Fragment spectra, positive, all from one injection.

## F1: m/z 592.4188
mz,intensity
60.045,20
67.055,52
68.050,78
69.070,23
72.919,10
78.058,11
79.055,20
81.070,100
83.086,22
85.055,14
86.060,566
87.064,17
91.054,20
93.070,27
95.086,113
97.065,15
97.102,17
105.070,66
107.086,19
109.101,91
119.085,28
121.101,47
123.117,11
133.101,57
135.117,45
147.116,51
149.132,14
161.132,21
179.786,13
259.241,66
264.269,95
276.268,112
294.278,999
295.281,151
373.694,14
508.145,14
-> Peaks explained: 294.278 C19H36NO+, 276.268 C19H34N+, 95.086 C7H11+, 86.060 C4H8NO+. Ion formula probably C34H58NO7+. Retention 495 s.

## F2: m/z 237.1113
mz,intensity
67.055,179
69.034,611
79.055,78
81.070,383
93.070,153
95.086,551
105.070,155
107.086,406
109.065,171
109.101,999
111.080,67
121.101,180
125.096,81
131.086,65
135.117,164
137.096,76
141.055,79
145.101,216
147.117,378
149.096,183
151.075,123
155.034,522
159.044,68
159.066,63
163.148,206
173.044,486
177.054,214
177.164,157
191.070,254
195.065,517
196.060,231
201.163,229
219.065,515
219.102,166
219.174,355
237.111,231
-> Precursor loses H2O to 219.102, C3H6 to 195.065, C2H6O to 191.070, C5H8O4 to 105.070. Likely formula C13H16O4 ([M+H]+, ion C13H17O4+). Retention 497 s.
Ranked candidates for C13H16O4 [M+H]+: 8% C=C(C)C(=O)OC1C2CC3C1OC(=O)C3C2C; 6% C=C(C)C(=O)OC1C2OC(=O)C3CC1(C)CC32; 3% C=C(C)C(=O)OC1C2CC3C(=O)OC1(C)C3C2; 83% other

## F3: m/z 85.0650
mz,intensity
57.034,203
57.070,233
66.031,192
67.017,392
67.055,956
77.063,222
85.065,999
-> Precursor loses H2O to 67.055, CO to 57.070, C2H4 to 57.034. Small ions: 67.055 C5H7+, 57.070 C4H9+. Retention 499 s.

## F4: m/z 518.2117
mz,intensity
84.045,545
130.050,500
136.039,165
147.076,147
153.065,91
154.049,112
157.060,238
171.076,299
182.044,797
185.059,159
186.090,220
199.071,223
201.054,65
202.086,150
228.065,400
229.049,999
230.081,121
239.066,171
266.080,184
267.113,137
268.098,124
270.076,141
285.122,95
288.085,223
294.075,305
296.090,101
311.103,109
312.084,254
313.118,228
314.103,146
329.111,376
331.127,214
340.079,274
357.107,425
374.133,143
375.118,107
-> Small ions: 171.076 C7H11N2O3+, 157.060 C6H9N2O3+, 147.076 C5H11N2O3+, 130.050 C5H8NO3+, 84.045 C4H6NO+. Candidate ion formulas, none certain: C25H32N3O9+ (score 0.22, explains 100%). Retention 500 s.

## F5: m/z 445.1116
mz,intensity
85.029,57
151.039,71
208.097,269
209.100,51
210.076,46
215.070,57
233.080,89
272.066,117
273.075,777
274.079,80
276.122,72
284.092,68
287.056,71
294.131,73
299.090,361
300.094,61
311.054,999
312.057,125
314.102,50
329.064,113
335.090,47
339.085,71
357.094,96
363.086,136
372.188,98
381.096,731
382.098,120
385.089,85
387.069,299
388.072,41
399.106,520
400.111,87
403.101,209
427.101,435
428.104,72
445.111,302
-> Precursor loses H2O to 427.101, C2H2O to 403.101, CH2O2 to 399.106, CH2O2 + H2O to 381.096. Likely formula C22H20O10 ([M+H]+, ion C22H21O10+). Retention 501 s.

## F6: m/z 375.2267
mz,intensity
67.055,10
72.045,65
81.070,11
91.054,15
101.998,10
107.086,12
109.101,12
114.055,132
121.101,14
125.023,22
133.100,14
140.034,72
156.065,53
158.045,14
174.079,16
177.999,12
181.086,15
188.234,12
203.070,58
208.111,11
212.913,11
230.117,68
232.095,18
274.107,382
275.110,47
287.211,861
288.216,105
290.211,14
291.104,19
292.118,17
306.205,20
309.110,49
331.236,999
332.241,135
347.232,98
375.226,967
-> Small ions: 156.065 C7H10NO3+, 140.034 C6H6NO3+, 114.055 C5H8NO2+, 72.045 C3H6NO+. Candidate ion formulas, none certain: C21H31N2O4+ (score 0.57, explains 81%). The first would be C21H30N2O4 as [M+H]+. Retention 503 s.

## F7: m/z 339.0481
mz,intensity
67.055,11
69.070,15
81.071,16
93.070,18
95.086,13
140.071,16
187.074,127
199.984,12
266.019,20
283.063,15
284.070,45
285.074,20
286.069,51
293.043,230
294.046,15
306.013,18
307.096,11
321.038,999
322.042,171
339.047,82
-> Precursor loses H2O to 321.038, CH2O2 to 293.043. Ion formula probably C18H11O7+. Retention 503 s.

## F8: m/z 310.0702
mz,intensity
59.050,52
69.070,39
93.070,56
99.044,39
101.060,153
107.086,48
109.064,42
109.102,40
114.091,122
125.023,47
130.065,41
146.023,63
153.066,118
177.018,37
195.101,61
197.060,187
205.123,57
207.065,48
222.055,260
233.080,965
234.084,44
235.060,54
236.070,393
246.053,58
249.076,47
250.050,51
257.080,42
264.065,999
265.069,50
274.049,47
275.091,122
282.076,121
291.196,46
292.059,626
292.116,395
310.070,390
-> Precursor loses H2O to 292.059, CO to 282.076, CH2O2 to 264.065, C2H2O3 to 236.070. Likely formula C17H11NO5 ([M+H]+, ion C17H12NO5+). Retention 504 s.

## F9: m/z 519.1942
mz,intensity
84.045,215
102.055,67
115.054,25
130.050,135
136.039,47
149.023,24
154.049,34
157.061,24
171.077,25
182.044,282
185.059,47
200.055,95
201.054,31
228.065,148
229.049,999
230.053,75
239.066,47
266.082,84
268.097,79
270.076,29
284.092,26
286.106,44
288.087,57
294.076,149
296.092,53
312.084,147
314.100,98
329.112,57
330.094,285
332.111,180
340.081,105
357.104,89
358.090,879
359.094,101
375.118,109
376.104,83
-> Small ions: 130.050 C5H8NO3+, 102.055 C4H8NO2+, 84.045 C4H6NO+. Retention 505 s.

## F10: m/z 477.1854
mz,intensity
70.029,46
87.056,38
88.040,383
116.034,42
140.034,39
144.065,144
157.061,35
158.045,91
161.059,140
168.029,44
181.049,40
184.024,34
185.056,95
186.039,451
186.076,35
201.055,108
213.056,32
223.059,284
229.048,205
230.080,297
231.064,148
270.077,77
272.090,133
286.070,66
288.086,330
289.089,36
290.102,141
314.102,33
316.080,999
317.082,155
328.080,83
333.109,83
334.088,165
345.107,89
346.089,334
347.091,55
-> Small ions: 144.065 C6H10NO3+, 88.040 C3H6NO2+. Retention 506 s.

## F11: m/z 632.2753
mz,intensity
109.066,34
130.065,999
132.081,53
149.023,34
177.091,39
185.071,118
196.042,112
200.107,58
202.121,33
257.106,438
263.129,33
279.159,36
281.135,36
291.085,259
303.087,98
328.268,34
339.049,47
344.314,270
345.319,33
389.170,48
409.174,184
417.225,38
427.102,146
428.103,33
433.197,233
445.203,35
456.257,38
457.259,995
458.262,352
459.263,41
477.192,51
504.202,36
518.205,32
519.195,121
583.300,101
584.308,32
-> Small ions: 132.081 C9H10N+, 130.065 C9H8N+. Retention 506 s.

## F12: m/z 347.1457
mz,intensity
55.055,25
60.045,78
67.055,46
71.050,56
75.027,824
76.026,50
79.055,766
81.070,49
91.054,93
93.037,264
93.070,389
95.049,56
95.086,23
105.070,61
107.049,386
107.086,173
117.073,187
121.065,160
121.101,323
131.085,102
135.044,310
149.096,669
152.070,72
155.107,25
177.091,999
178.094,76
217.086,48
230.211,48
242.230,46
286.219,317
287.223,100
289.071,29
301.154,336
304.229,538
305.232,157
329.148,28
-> Small ions: 149.096 C10H13O+, 121.101 C9H13+, 107.049 C7H7O+, 93.070 C7H9+, 79.055 C6H7+. Retention 506 s.

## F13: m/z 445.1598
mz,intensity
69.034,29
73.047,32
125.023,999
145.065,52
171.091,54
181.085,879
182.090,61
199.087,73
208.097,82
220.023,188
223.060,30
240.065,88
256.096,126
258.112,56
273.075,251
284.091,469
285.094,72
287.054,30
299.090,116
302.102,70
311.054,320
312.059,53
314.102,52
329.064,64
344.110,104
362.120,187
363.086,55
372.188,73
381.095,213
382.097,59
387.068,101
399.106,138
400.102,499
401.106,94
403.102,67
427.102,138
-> Precursor loses C2H7N to 400.102. Small ions: 171.091 C11H11N2+, 125.023 C6H5O3+. Candidate ion formulas, none certain: C22H25N2O8+ (score 0.12, explains 78%). Retention 507 s.

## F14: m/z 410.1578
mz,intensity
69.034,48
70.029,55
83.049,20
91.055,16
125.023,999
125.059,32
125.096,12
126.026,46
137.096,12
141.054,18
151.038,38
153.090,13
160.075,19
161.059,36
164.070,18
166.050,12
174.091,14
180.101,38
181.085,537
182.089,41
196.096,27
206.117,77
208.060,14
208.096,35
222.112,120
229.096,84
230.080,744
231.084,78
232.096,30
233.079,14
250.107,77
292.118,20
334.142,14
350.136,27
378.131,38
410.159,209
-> Ion formula probably C23H24NO6+. Retention 510 s.

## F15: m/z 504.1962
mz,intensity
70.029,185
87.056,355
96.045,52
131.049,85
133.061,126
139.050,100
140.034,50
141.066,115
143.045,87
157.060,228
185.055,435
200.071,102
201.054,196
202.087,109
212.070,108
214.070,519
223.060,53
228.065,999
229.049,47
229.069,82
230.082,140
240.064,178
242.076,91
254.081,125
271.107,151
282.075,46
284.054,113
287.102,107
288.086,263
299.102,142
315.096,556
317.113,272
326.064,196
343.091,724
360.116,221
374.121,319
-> Small ions: 157.060 C6H9N2O3+, 141.066 C6H9N2O2+, 139.050 C6H7N2O2+, 87.056 C3H7N2O+, 70.029 C3H4NO+. Candidate ion formulas, none certain: C24H30N3O9+ (score 0.27, explains 100%). Retention 510 s.

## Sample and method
Organisms in the study include: Bacteria, Fungi
Mass spectrometer: Q Exactive Plus
Material: building material coupon swab
Setting: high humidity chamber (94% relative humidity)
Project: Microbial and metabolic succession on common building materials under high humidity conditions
